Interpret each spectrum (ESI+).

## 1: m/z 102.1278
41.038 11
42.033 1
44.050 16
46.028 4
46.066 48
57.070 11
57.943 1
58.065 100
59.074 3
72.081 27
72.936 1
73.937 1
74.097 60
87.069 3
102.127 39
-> Likely Triethylamine, CCN(CC)CC (C6H15N, [M+H]+). Estimated probability 0.80.
Structure candidates for C6H15N [M+H]+, most likely first: 80% Triethylamine, CCN(CC)CC; 20% other
Assigned peaks: 41.038 C3H5+ (C3H11N lost); 44.050 C2H6N+ (C4H10 lost); 46.066 C2H8N+ (C4H8 lost); 57.070 C4H9+ (C2H7N lost); 58.065 C3H8N+ (C3H8 lost); 72.081 C4H10N+ (C2H6 lost); 74.097 C4H12N+ (C2H4 lost); 102.127 C6H16N+ precursor

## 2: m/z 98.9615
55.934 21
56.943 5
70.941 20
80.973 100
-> Reads as inorganic or metal-containing ion. Estimated probability 0.80.

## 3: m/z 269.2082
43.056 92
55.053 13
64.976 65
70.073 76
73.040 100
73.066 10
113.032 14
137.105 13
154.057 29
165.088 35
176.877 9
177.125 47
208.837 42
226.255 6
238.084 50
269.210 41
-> Low-mass fragments fit 55.053 C4H7+. No formula scored well. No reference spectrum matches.

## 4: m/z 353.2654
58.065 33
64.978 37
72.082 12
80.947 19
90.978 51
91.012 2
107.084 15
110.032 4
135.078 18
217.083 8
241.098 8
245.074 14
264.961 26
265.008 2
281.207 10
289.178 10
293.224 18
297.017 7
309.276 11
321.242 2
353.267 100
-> Losses from the precursor: CO2 to 309.276. Low-mass fragments fit 58.065 C3H8N+. No formula scored well. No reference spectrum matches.

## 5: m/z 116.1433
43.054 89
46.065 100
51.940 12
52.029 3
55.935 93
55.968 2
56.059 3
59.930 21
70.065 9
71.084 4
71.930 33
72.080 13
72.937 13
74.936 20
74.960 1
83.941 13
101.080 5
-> C7H18N+; most likely C7H17N as [M+H]+. No structure assigned. Some main peaks are unassigned, so the spectrum may be mixed.

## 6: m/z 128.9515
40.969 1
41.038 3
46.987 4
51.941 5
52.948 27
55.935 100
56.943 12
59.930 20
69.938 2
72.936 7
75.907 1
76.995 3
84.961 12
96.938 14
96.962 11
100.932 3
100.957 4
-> Reads as inorganic or metal-containing ion. Estimated probability 0.80.

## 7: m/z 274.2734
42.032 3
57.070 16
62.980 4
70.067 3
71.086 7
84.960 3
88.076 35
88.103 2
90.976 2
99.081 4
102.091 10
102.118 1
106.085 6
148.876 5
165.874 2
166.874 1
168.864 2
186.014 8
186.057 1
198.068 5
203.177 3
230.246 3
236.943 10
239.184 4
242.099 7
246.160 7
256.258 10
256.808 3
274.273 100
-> Tentatively Lauryldiethanolamine, CCCCCCCCCCCCN(CCO)CCO or a related isomer (C16H35NO2, [M+H]+). Estimated probability 0.58.
Structure candidates, most likely first: 58% Lauryldiethanolamine, CCCCCCCCCCCCN(CCO)CCO as [M+H]+; 33% Palmitic acid, CCCCCCCCCCCCCCCC(=O)O as [M+NH4]+; 9% other
Assigned peaks: 57.070 C4H9+; 71.086 C5H11+; 88.076 C4H10NO+; 99.081 C6H11O+; 102.091 C5H12NO+; 230.246 C14H32NO+ (C2H4O lost); 274.273 C16H36NO2+ precursor

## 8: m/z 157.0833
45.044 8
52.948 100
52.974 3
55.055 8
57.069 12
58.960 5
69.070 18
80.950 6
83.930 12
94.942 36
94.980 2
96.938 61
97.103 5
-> Reads as inorganic or metal-containing ion. Estimated probability 0.80.

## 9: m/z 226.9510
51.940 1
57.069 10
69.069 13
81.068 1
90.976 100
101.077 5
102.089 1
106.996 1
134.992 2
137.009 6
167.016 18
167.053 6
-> No formula scored well. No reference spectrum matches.

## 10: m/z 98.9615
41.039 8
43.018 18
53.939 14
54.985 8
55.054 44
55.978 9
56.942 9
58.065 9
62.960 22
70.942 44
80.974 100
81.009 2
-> Reads as inorganic or metal-containing ion. Estimated probability 0.80.

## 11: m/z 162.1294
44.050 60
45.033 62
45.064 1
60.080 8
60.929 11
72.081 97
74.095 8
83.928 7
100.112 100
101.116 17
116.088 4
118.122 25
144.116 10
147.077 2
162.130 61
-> Low-mass fragments fit 100.112 C6H14N+, 72.081 C4H10N+, 60.080 C3H10N+, 44.050 C2H6N+. No formula scored well. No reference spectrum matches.

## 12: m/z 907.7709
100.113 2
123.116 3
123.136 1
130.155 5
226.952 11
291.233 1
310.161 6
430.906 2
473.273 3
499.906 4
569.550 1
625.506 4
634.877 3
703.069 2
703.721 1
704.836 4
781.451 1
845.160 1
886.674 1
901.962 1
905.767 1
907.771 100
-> Low-mass fragments fit 123.116 C9H15+, 100.113 C6H14N+. No formula scored well. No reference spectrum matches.

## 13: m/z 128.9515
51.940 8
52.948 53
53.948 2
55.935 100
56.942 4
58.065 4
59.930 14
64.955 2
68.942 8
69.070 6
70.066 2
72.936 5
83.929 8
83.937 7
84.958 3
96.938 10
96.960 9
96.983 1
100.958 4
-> Reads as inorganic or metal-containing ion. Estimated probability 0.80.

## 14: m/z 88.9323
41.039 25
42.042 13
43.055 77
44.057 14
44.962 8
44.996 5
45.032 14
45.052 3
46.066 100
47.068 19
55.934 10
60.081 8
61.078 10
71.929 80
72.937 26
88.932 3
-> Probably not a sample metabolite as such: iron adduct ion, FeHO2+. Estimated probability 0.97.

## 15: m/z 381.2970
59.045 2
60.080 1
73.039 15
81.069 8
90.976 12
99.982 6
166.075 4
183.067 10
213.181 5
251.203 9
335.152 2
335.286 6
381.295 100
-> Low-mass fragments fit 81.069 C6H9+, 73.039 C2H5N2O+. No formula scored well. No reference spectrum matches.

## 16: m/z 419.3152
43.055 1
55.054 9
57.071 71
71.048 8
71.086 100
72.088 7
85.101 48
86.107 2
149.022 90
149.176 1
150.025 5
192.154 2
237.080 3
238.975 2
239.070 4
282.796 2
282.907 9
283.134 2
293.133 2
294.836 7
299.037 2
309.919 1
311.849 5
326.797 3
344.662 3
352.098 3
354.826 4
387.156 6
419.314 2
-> Formula candidates: C26H43O4+ 0.81. The first would be C26H42O4 as [M+H]+. Assuming C26H43O4+: fragment formulas: 149.022 C8H5O3+, 85.101 C6H13+, 71.086 C5H11+, 57.071 C4H9+, 55.054 C4H7+. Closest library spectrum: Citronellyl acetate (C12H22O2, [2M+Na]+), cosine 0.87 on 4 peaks; too weak to name it.

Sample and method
Organism or sample type: Homo sapiens
Instrument: 6545 Q-TOF LC/MS
Dataset: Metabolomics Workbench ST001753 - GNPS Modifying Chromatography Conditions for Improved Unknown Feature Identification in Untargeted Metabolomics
